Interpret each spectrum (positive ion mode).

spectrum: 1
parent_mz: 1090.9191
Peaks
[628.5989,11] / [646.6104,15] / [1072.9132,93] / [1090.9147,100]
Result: [M+H]+ of C66H123NO10; a weak lead is CCCCCCC=CCCCCCCCCCC(=O)OC1C(OCC(NC(=O)C(O)CCCCCCCCCCCCCCC=CCCCCCCCC)C(O)C=CCCCCCCCCCCC)OC(CO)C(O)C1O or something close to it. Confidence 0.53. tR 9.8 min.
Structure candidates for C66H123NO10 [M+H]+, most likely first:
  30% CCCCCCC=CCCCCCCCCCC(=O)OC1C(OCC(NC(=O)C(O)CCCCCCCCCCCCC=CCCCCCCCC)C(O)C=CCCCCCCCCCCCCC)OC(CO)C(O)C1O
  5% CCCCCCC=CCCCCCCCCCC(=O)OC1C(OCC(NC(=O)C(O)CCCCCCCCCCCCCCC=CCCCCCCCC)C(O)C=CCCCCCCCCCCC)OC(CO)C(O)C1O
  65% other
Fragment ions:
  646.6104 C42H80NO3+
  1072.9132 C66H122NO9+ loss of H2O
  1090.9147 C66H124NO10+ (precursor)

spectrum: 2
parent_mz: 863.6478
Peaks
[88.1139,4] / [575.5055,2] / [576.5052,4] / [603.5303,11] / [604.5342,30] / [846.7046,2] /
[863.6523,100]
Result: Best ion formula, uncertain: C53H92KO6+. tR 9.8 min.
Fragment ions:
  575.5055 C37H67O4+
  576.5052 C39H69K+•
  603.5303 C39H71O4+
  604.5342 C41H73K+•
  863.6523 C53H92KO6+ (precursor)

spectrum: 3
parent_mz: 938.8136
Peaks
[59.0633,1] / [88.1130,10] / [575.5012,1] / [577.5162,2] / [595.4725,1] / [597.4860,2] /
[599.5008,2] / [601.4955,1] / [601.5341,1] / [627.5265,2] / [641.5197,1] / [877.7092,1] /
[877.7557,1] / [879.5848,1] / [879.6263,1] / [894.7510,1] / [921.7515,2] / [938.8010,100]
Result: Best ion formula, uncertain: C60H108NO6+. Class: Glycerolipids. Confidence 0.80. tR 9.9 min.
Fragment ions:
  575.5012 C37H67O4+
  577.5162 C37H69O4+
  595.4725 C39H63O4+
  597.4860 C39H65O4+
  599.5008 C39H67O4+
  894.7510 C57H100NO6+ loss of C3H8

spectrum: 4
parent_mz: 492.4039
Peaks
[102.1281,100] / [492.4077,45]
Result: Best ion formula, uncertain: C30H54NO4+. Confidence 0.74. tR 9.9 min.
Fragment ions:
  102.1281 C6H16N+
  492.4077 C30H54NO4+ (precursor)

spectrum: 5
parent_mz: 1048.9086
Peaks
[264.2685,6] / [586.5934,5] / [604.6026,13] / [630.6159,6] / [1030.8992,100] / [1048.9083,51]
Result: Best ion formula, uncertain: C64H122NO9+. Confidence 0.89. tR 9.9 min.
Fragment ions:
  264.2685 C18H34N+
  586.5934 C40H76NO+
  604.6026 C40H78NO2+
  630.6159 C42H80NO2+
  1030.8992 C64H120NO8+ loss of H2O
  1048.9083 C64H122NO9+ (precursor)

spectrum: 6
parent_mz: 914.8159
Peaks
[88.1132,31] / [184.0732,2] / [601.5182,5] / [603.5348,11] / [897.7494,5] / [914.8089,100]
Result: Ion formula C58H108NO6+; adduct and structure open. tR 10.0 min.

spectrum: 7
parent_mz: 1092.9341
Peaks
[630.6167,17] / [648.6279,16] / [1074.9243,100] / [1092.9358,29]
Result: Ion C66H126NO10+, likely [M+H]+ of C66H125NO10; structure open. Class: Sphingolipids. Confidence 0.99. tR 10.0 min.
Structure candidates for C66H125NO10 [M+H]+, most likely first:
  15% CCCCCCC=CCCCCCCCCCC(=O)OC1C(OCC(NC(=O)C(O)CCCCCCCCCCCCCCCCCCCCCC)C(O)C=CCCCCCCCCCCCCC)OC(CO)C(O)C1O
  85% other
Fragment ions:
  630.6167 C42H80NO2+
  648.6279 C42H82NO3+
  1074.9243 C66H124NO9+ loss of H2O
  1092.9358 C66H126NO10+ (precursor)

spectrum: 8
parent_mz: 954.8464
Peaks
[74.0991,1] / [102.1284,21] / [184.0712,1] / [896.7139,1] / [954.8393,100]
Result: Best ion formula, uncertain: C61H112NO6+. This scan alone may not settle the call. Confidence 0.89. tR 10.1 min.

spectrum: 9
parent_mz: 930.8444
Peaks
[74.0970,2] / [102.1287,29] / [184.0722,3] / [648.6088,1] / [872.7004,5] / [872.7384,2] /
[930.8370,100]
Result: Fragments with one fitting formula: 102.1287 C6H16N+, 74.0970 C4H12N+. tR 10.2 min.

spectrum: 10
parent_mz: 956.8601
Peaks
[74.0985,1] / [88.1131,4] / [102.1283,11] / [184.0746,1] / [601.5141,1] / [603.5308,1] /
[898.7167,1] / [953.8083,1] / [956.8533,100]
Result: Fragments with one fitting formula: 102.1283 C6H16N+, 88.1131 C5H14N+. tR 10.3 min.

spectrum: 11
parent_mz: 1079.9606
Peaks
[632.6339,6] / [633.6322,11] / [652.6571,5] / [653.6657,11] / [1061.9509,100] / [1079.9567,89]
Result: Ion C66H128NO9+, likely [M+H]+ of C66H127NO9; structure open. What was isolated is the M+1 isotope of that ion. Confidence 0.80. tR 10.3 min.

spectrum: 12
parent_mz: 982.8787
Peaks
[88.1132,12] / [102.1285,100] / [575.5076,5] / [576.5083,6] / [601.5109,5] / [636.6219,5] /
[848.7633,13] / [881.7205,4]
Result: Ion formula C63H116NO6+; adduct and structure open. This scan alone may not settle the call. Confidence 0.98. tR 10.3 min.
Fragment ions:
  848.7633 C53H102NO6+

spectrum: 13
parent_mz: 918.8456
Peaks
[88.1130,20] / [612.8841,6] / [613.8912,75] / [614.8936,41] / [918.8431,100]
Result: Best ion formula, uncertain: C58H112NO6+. tR 10.4 min.

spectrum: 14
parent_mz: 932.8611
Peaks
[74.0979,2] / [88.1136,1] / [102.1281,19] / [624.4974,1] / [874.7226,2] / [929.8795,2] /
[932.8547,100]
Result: Best ion formula, uncertain: C59H114NO6+. This scan alone may not settle the call. Confidence 0.73. tR 10.4 min.

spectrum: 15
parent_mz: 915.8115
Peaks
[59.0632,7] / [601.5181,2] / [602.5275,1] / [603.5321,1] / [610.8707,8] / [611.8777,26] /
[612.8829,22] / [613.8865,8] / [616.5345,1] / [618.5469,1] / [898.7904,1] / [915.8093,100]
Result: Best ion formula, uncertain: C57H107N2O6+. This ion alone may not settle the call. tR 10.4 min.

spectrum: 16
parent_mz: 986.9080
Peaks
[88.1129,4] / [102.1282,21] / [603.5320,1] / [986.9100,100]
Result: Best ion formula, uncertain: C63H120NO6+. Confidence 0.80. tR 10.7 min.
Fragment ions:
  603.5320 C39H71O4+
  986.9100 C63H120NO6+ (precursor)

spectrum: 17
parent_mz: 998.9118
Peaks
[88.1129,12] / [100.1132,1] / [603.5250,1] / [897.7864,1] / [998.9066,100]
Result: Best ion formula, uncertain: C64H120NO6+. This scan alone may not settle the call. Confidence 0.72. tR 10.7 min.
Fragment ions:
  897.7864 C58H105O6+
  998.9066 C64H120NO6+ (precursor)

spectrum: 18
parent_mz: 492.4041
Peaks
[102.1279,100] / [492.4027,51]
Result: Best ion formula, uncertain: C30H54NO4+. Confidence 0.74. tR 10.8 min.
Fragment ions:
  102.1279 C6H16N+
  492.4027 C30H54NO4+ (precursor)

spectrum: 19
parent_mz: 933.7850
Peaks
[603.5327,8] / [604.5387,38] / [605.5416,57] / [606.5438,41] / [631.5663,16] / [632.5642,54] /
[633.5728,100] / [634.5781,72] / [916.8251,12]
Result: Ion formula C59H106NaO6+; adduct and structure open. This ion alone may not settle the call. tR 10.8 min.

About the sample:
Species: Mus musculus
Run details: treatment: high-fat diet; strain: C57BL/6; time: 16 weeks of age; material: sciatic nerve
Project: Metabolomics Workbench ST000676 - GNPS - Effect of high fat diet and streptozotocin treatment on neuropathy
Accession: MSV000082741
